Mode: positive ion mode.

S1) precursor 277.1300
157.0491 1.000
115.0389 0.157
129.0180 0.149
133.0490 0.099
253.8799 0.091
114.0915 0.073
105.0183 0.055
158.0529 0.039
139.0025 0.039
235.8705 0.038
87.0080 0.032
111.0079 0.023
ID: By mass alone: 115.0389 C5H7O3+, 114.0915 C6H12NO+, 105.0183 C3H5O4+. RT 59 s.

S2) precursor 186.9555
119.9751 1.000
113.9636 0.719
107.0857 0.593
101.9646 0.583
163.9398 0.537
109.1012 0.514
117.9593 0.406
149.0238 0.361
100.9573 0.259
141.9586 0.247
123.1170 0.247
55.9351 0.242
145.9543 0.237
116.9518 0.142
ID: Likely inorganic or metal-containing ion. RT 61 s.

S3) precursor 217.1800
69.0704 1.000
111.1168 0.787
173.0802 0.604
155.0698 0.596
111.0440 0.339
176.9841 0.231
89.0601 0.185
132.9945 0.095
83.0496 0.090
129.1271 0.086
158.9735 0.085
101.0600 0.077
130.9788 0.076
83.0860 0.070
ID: Ion C12H25O3+, likely [M+H]+ of C12H24O3; structure open. RT 61 s.
Peak assignments: 129.1271: C8H17O+ (loss of C4H8O2); 111.1168: C8H15+ (loss of C4H10O3); 101.0600: C5H9O2+ (loss of C7H16O); 83.0860: C6H11+ (loss of C6H14O3); 83.0496: C5H7O+ (loss of C7H18O2); 69.0704: C5H9+ (loss of C7H16O3)
Candidates for C12H24O3 [M+H]+, with the chance of each: 19% CC(C)C(=O)OCC(C)(C)C(O)C(C)C; 5% (1-hydroxy-2,2,4-trimethylpentan-3-yl) 2-methylpropanoate, CC(C)C(=O)OC(C(C)C)C(C)(C)CO; 3% 3-hydroxy-2,4,4-trimethylpentyl 2-methylpropanoate, CC(C)C(=O)OCC(C)C(O)C(C)(C)C; 73% something else

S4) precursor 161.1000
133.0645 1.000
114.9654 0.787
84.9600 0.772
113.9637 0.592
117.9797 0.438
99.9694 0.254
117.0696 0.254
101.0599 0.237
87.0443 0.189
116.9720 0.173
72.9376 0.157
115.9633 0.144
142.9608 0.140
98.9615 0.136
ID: Not annotated. RT 61 s.

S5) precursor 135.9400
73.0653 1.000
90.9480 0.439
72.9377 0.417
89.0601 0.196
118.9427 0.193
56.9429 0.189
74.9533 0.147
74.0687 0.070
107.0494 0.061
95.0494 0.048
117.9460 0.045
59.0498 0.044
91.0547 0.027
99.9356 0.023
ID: Unassigned. RT 61 s.

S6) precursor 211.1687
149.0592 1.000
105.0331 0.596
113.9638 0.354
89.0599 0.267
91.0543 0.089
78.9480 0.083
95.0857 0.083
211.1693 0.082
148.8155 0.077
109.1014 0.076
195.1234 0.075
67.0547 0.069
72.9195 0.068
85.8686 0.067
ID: Ion C13H23O2+, likely [M+H]+ of C13H22O2; structure open. Much of the strong signal is not assigned to this ion. RT 62 s.

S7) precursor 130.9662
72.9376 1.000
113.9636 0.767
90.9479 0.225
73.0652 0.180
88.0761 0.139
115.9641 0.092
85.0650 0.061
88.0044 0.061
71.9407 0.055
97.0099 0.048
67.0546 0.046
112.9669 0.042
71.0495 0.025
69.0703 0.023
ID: Likely iron adduct ion: FeC2H5NO2+. RT 62 s.

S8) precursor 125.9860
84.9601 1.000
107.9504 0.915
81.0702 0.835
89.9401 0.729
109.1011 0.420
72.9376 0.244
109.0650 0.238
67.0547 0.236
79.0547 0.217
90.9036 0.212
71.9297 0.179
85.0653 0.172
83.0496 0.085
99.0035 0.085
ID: Likely inorganic or metal-containing ion. This scan alone may not settle the call. RT 62 s.

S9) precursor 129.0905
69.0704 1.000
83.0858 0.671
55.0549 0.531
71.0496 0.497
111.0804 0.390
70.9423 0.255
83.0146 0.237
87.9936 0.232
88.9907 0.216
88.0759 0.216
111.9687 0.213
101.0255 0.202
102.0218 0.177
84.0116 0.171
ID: The ion is C7H13O2+. This scan alone may not settle the call. RT 63 s.
Peak assignments: 111.0804: C7H11O+ (loss of H2O); 83.0858: C6H11+ (loss of CH2O2); 71.0496: C4H7O+ (loss of C3H6O); 69.0704: C5H9+ (loss of C2H4O2); 55.0549: C4H7+ (loss of C3H6O2)
Candidates for C7H12O2 [M+H]+, with the chance of each: 32% 5-propyloxolan-2-one, CCCC1CCC(=O)O1; 7% CC1CCC(=O)OC1C; 5% 4-propan-2-yloxolan-2-one, CC(C)C1COC(=O)C1; 56% something else

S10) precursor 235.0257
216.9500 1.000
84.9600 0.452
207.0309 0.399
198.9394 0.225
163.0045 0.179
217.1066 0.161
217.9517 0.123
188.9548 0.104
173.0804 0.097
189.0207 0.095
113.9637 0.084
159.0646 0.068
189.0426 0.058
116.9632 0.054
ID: Likely iron adduct ion: FeC7H15O5+. This scan alone may not settle the call. RT 64 s.

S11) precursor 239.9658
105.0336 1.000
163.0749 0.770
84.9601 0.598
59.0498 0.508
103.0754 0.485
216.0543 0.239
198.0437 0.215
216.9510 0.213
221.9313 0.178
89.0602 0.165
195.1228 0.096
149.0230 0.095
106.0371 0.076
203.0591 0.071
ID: Likely inorganic or metal-containing ion. This scan alone may not settle the call. RT 64 s.

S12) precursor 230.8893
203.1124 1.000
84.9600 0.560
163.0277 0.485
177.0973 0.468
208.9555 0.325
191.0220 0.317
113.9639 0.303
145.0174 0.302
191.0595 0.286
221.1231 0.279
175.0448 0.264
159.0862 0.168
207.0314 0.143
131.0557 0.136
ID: No confident match or formula. RT 65 s.

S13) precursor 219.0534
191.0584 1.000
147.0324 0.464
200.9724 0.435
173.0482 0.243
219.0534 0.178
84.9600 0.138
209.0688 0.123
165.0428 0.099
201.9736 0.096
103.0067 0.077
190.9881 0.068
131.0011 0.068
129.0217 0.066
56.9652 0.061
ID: Likely calcium adduct ion: CaC8H14NO2Na+. RT 65 s.

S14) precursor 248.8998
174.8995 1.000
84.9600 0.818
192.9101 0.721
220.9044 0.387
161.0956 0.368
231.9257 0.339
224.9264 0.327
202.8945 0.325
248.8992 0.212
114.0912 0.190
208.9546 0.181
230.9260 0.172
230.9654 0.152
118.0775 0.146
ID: Likely inorganic or metal-containing ion. RT 65 s.

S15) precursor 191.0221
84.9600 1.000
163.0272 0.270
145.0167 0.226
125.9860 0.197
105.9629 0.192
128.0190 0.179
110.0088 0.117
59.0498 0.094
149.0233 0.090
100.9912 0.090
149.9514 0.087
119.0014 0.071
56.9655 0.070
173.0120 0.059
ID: Likely calcium adduct ion: CaC5H11O5+. RT 65 s.

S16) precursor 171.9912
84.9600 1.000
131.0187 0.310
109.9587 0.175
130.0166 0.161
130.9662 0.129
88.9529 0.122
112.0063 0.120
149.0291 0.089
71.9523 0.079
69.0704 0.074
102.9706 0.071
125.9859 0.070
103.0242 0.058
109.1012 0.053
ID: Likely inorganic or metal-containing ion. This scan alone may not settle the call. RT 66 s.

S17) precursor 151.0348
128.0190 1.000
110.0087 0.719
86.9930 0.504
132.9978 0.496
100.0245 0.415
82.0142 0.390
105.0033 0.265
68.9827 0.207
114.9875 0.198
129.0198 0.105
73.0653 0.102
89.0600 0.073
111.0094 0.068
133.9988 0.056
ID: Likely magnesium adduct ion: MgC5H7N2O2+. This scan alone may not settle the call. RT 66 s.

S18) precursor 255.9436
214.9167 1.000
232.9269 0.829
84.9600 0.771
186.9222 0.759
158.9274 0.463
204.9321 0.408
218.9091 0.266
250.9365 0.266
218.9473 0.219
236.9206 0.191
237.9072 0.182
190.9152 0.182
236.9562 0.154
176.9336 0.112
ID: Likely inorganic or metal-containing ion. RT 66 s.

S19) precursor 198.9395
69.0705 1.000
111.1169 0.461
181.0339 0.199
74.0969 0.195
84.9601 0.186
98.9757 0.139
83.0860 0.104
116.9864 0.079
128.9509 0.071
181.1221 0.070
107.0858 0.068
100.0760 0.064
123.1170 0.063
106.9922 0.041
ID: No confident match or formula. RT 66 s.

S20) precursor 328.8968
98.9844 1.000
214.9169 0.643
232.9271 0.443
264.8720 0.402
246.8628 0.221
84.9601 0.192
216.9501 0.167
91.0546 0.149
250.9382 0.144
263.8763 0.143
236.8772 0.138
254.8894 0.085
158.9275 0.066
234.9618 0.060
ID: Likely inorganic or metal-containing ion. RT 66 s.

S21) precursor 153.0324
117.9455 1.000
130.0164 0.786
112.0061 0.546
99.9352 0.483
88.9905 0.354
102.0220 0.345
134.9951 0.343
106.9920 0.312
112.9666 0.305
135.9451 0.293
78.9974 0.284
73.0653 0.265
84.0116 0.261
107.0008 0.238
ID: Mass differences fit C2H6O to 106.9920. By mass alone: 73.0653 C4H9O+. RT 67 s.

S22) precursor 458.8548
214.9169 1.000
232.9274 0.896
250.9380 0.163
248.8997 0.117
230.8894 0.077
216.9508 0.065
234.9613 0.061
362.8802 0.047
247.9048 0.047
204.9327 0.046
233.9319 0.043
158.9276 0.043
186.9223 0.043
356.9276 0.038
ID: Likely inorganic or metal-containing ion. RT 67 s.

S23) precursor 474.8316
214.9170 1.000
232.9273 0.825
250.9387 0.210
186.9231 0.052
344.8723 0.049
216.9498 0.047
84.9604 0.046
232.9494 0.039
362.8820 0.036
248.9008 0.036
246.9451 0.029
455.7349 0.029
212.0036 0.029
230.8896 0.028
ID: Likely inorganic or metal-containing ion. RT 67 s.

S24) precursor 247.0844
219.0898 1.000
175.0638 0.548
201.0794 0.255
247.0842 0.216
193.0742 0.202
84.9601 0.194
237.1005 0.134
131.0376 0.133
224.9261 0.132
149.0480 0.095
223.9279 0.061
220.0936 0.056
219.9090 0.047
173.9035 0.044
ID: Likely calcium adduct ion: CaC9H19O5+. RT 68 s.

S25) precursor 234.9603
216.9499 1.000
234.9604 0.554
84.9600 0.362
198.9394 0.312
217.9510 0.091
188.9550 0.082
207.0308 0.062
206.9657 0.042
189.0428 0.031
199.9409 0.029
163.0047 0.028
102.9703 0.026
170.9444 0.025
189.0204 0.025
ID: Likely inorganic or metal-containing ion. RT 68 s.

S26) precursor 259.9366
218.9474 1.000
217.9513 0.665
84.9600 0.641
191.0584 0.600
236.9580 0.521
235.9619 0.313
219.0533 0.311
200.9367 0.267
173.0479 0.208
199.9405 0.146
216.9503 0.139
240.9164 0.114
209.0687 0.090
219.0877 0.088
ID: Likely inorganic or metal-containing ion. RT 68 s.

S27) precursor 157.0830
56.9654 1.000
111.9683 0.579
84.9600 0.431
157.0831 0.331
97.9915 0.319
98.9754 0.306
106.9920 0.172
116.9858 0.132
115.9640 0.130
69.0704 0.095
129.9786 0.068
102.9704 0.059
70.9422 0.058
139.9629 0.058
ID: Best ion formula, uncertain: C6H14NaO3+. This scan alone may not settle the call. Much of the strong signal is not assigned to this ion. RT 68 s.

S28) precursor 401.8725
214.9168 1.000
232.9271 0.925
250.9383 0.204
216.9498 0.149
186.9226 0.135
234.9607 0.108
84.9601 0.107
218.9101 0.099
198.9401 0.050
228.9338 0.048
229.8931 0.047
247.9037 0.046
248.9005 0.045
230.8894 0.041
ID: Likely inorganic or metal-containing ion. RT 68 s.

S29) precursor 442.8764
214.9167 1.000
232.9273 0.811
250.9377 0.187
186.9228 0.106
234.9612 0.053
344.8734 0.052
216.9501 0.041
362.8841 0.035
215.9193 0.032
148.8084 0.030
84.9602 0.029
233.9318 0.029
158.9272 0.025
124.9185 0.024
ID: Likely inorganic or metal-containing ion. RT 68 s.

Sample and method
The study covers: Bacteria, Fungi
Mass spectrometer: Q Exactive Plus
Material: building material coupon swab
Setting: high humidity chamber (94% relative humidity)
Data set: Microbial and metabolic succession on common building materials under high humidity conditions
Keywords: metabolomics, built environment
Repository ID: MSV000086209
